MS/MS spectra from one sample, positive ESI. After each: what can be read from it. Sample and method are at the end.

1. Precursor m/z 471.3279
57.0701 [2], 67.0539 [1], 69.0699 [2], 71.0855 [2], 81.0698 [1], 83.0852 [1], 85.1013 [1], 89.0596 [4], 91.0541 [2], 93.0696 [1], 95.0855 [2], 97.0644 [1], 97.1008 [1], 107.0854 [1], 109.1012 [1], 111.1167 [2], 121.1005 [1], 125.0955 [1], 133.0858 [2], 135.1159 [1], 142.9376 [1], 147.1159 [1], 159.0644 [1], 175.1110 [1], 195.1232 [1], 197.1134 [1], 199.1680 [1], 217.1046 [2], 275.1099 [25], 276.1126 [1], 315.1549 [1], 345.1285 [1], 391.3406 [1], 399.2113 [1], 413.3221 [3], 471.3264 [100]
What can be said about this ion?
C24H48NaO7+; most likely C24H48O7 as [M+Na]+. No structure assigned. A better scan would help confirm this. RT 7.9 min.
Candidates for C24H48O7 [M+Na]+, with the chance of each: CCCCCCCCCCCCCCOCCOCCOCCOCCOCC(=O)O 0.39; something else 0.61
Fragment ions: 57.0701: C4H9+; 69.0699: C5H9+; 71.0855: C5H11+; 81.0698: C6H9+; 85.1013: C6H13+; 91.0541: C7H7+; 95.0855: C7H11+; 107.0854: C8H11+; 109.1012: C8H13+; 111.1167: C8H15+; 195.1232: C8H19O5+; 217.1046: C8H18NaO5+; 275.1099: C10H20NaO7+; 391.3406: C22H47O5+; 413.3221: C22H46NaO5+; 471.3264: C24H48NaO7+ (precursor)

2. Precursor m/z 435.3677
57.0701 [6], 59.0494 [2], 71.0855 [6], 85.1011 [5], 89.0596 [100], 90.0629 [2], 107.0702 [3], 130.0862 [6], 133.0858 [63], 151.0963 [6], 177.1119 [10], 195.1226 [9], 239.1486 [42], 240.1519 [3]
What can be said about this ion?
[M+H]+ of C24H50O6; a weak lead is CCCCCCCCCCCCCCOCCOCCOCCOCCOCCO or something close to it. RT 8.0 min.
Candidates for C24H50O6 [M+H]+, with the chance of each: CCCCCCCCCCCCCCOCCOCCOCCOCCOCCO 0.53; CCCCCCCCCCCCC(C)OCCOCCOCCOCCOCCO (in silico) 0.03; something else 0.44
Fragment ions: 57.0701: C4H9+; 71.0855: C5H11+; 85.1011: C6H13+; 151.0963: C6H15O4+; 195.1226: C8H19O5+; 239.1486: C10H23O6+

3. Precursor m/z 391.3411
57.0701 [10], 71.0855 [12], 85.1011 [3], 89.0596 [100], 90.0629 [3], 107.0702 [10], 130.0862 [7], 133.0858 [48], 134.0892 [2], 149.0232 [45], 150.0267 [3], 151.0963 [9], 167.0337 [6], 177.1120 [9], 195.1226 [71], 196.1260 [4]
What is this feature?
Likely 2-[2-[2-(2-tetradecoxyethoxy)ethoxy]ethoxy]ethanol, CCCCCCCCCCCCCCOCCOCCOCCOCCO or a close isomer (C22H46O5, [M+H]+). RT 8.0 min.
Candidates for C22H46O5 [M+H]+, with the chance of each: 2-[2-[2-(2-tetradecoxyethoxy)ethoxy]ethoxy]ethanol, CCCCCCCCCCCCCCOCCOCCOCCOCCO 0.70; something else 0.30
Fragment ions: 57.0701: C4H9+; 71.0855: C5H11+; 107.0702: C4H11O3+; 151.0963: C6H15O4+; 195.1226: C8H19O5+

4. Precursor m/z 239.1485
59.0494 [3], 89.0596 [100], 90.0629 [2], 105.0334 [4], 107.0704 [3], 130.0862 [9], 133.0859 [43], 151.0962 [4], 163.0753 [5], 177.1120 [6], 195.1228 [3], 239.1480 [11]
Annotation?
Likely pentaethylene glycol, OCCOCCOCCOCCOCCO or a close isomer (C10H22O6, [M+H]+). Likely class: Organooxygen compounds. RT 8.0 min.
Candidates for C10H22O6 [M+H]+, with the chance of each: pentaethylene glycol, OCCOCCOCCOCCOCCO 0.44; something else 0.56
Fragment ions: 89.0596: C4H9O2+; 105.0334: C7H5O+; 133.0859: C6H13O3+; 177.1120: C8H17O4+; 239.1480: C10H23O6+ (precursor)

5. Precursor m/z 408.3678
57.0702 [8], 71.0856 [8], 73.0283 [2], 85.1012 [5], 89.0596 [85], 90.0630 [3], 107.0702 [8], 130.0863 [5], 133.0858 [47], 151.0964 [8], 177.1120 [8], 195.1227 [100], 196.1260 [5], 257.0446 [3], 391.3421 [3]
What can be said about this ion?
[M+NH4]+ of C22H46O5; a weak lead is 2-[2-[2-(2-tetradecoxyethoxy)ethoxy]ethoxy]ethanol, CCCCCCCCCCCCCCOCCOCCOCCOCCO or something close to it. RT 8.0 min.
Candidates for C22H46O5 [M+NH4]+, with the chance of each: 2-[2-[2-(2-tetradecoxyethoxy)ethoxy]ethoxy]ethanol, CCCCCCCCCCCCCCOCCOCCOCCOCCO 0.63; something else 0.37
Fragment ions: 57.0702: C4H9+; 71.0856: C5H11+; 85.1012: C6H13+; 107.0702: C4H11O3+; 151.0964: C6H15O4+; 195.1227: C8H19O5+

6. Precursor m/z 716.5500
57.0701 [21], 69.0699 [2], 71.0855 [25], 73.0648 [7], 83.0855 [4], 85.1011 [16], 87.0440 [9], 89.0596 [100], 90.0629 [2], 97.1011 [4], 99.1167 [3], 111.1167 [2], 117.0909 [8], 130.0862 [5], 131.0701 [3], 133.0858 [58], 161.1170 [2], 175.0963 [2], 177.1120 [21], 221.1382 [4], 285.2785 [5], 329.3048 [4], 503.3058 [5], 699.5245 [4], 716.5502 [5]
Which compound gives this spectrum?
[M+NH4]+ of C36H74O12; a weak lead is CCCCCCCCCCCCCCOCCOCCOCCOCCOCCOCCOCCOCCOCCOCCOCCO or something close to it. Likely class: Organooxygen compounds. RT 8.0 min.
Candidates for C36H74O12 [M+NH4]+, with the chance of each: CCCCCCCCCCCCCCOCCOCCOCCOCCOCCOCCOCCOCCOCCOCCOCCO 0.56; something else 0.44
Fragment ions: 57.0701: C4H9+; 71.0855: C5H11+; 73.0648: C4H9O+; 85.1011: C6H13+; 87.0440: C4H7O2+; 89.0596: C4H9O2+; 97.1011: C7H13+; 117.0909: C6H13O2+; 133.0858: C6H13O3+; 177.1120: C8H17O4+; 221.1382: C10H21O5+; 285.2785: C18H37O2+; 503.3058: C22H47O12+; 699.5245: C36H75O12+; 716.5502: C36H78NO12+ (precursor)

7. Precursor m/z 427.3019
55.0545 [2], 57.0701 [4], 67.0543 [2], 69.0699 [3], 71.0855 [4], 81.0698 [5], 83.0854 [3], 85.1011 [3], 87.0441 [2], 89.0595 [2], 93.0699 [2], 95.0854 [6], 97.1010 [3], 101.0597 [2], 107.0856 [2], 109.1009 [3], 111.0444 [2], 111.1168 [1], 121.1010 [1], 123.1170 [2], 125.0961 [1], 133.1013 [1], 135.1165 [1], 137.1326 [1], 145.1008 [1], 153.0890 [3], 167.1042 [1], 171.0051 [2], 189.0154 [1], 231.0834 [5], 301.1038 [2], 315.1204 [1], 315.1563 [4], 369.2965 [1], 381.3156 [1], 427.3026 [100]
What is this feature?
Ion formula probably C22H44NaO6+. RT 8.0 min.
Fragment ions: 55.0545: C4H7+; 57.0701: C4H9+; 67.0543: C5H7+; 69.0699: C5H9+; 71.0855: C5H11+; 81.0698: C6H9+; 83.0854: C6H11+; 85.1011: C6H13+; 87.0441: C4H7O2+; 93.0699: C7H9+; 95.0854: C7H11+; 97.1010: C7H13+; 101.0597: C5H9O2+; 107.0856: C8H11+; 109.1009: C8H13+; 111.0444: C6H7O2+; 111.1168: C8H15+; 121.1010: C9H13+; 123.1170: C9H15+; 125.0961: C8H13O+; 133.1013: C10H13+; 135.1165: C10H15+; 137.1326: C10H17+; 145.1008: C11H13+; 153.0890: C7H14NaO2+; 167.1042: C8H16NaO2+; 231.0834: C8H16NaO6+; 369.2965: C20H42NaO4+; 427.3026: C22H44NaO6+ (precursor)

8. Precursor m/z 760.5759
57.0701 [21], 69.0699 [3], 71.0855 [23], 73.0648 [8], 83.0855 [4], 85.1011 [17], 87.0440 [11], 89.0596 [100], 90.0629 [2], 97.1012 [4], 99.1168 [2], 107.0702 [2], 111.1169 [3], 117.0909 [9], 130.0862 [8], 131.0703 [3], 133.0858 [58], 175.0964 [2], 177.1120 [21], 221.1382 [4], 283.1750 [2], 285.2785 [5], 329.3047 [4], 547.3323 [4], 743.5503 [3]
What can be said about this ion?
[M+NH4]+ of C38H78O13; a weak lead is CCCCCCCCCCCCCCOCCOCCOCCOCCOCCOCCOCCOCCOCCOCCOCCOCCO or something close to it. RT 8.0 min.
Candidates for C38H78O13 [M+NH4]+, with the chance of each: CCCCCCCCCCCCCCOCCOCCOCCOCCOCCOCCOCCOCCOCCOCCOCCOCCO 0.53; something else 0.47
Fragment ions: 57.0701: C4H9+; 71.0855: C5H11+; 73.0648: C4H9O+; 85.1011: C6H13+; 87.0440: C4H7O2+; 89.0596: C4H9O2+; 117.0909: C6H13O2+; 133.0858: C6H13O3+; 177.1120: C8H17O4+; 285.2785: C18H37O2+

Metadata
Source given for the study: built environment
Mass spectrometer: Q Exactive
Study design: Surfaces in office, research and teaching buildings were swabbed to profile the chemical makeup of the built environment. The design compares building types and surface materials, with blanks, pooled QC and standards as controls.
Surface location: elevatorFloor
Method: C18 positive ESI Q Exactive Plus
Extract: 50% ethanol
Material: linoleum surface swab
Setting: research building
Study: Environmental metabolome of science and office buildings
Keywords: built environment
